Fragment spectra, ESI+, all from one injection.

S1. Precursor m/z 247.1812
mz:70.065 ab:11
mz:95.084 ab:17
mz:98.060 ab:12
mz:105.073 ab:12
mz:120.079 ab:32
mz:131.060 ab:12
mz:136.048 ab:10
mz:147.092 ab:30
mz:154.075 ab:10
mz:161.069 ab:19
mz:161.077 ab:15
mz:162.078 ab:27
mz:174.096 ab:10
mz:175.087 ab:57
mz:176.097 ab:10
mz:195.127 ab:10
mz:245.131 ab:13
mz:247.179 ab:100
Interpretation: By mass alone: 131.060 C8H7N2+, 70.065 C4H8N+. Commonly read as 70.065 (proline immonium), though other structures fit. Elutes at 7.9 min.

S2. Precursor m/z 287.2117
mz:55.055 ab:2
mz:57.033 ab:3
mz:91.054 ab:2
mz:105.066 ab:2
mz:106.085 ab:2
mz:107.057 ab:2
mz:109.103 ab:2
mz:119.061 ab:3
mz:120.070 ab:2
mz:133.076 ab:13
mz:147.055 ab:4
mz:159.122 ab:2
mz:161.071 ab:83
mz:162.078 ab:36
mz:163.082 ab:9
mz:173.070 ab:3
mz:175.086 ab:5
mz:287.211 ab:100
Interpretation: Best ion formula, uncertain: C18H27N2O+. Elutes at 8.2 min.

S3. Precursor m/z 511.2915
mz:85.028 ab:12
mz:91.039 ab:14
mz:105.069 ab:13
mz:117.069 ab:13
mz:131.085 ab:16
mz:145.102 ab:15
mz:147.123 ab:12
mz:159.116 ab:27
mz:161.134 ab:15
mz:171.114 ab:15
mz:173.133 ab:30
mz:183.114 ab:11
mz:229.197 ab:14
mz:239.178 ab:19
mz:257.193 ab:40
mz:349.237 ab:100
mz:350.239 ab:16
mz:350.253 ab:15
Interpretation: A weak lead: MGMG 18:5, C27H42O9, [M+H]+. Elutes at 8.3 min.

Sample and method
Source: Dictyotales
MS platform: UHPLC-ESI-MS qTof
Preparation in this study: Algal samples extracted, analysed by UHPLC-ESI-qTOF MS/MS.
Data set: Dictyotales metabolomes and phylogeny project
